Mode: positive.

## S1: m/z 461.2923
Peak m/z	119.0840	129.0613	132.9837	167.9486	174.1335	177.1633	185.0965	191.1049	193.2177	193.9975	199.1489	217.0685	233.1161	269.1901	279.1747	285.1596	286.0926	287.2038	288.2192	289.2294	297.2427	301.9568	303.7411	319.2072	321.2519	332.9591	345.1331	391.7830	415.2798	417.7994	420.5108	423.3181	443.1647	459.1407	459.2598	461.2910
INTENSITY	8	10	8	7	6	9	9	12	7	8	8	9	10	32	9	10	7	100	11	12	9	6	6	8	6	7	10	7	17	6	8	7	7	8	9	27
assignment	C9H11+	-	-	-	-	C13H21+	C13H13O+	C12H15O2+	-	-	C15H19+	C9H13O6+	C14H17O3+	C19H25O+	-	-	-	C19H27O2+	-	-	C18H33O3+	-	-	-	-	-	-	-	C26H39O4+ (loss of CH2O2)	-	-	-	-	-	-	C27H41O6+ (precursor)
ID: Best ion formula, uncertain: C27H41O6+. A better scan would help confirm this. Confidence 0.75. RT 4.1 min.

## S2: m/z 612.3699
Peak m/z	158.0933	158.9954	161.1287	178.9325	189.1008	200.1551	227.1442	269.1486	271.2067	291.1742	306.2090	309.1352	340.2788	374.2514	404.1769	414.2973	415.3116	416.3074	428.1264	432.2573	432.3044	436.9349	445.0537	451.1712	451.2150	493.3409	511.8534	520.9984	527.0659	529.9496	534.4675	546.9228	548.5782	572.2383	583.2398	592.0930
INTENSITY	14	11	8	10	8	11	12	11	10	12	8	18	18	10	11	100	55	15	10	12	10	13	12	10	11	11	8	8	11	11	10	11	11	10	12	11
assignment	-	-	-	-	-	-	C16H19O+	-	C19H27O+	C21H23O+	C18H28NO3+	C16H21O6+	-	C19H36NO6+	-	-	-	-	-	C21H38NO8+	-	-	-	-	-	C25H49O9+	-	-	-	-	-	-	-	-	-	-
ID: C32H54NO10+; most likely C32H53NO10 as [M+H]+. No structure assigned. Class: Steroids and steroid derivatives. A better scan would help confirm this. Confidence 0.79. RT 3.4 min.
Structure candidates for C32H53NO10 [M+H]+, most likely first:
  6% CC(CCC(=O)NCC(=O)O)C1CCC2C3C(O)CC4CC(OC5OC(CO)C(O)C(O)C5O)CCC4(C)C3CCC12C (in silico)
  4% CC(CCC(=O)NCC(=O)O)C1CCC2C3CCC4CC(OC5OC(CO)C(O)C(O)C5O)CCC4(C)C3CC(O)C12C
  90% not listed

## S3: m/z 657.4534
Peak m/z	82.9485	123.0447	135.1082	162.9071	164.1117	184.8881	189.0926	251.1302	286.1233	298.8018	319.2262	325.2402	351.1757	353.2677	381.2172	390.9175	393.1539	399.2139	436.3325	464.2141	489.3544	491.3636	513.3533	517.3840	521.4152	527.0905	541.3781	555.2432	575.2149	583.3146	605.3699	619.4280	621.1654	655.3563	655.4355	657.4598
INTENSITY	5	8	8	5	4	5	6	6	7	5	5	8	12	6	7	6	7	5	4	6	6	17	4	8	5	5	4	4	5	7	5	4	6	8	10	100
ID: Formula candidates: C43H61O5+, score 0.09. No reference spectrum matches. RT 5.4 min.

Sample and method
Organism or sample type: Homo sapiens
Instrument: maXis
Preparation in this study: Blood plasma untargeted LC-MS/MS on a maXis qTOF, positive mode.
Sample: time: 030 min after dosing; clinical group: after antibiotics; treatment: probe drugs (omeprazole, dextromethorphan, caffeine, midazolam); material: blood plasma; method: LC-MS/MS positive mode maXis
Study: INN - Drug Metabolism Blood
Repository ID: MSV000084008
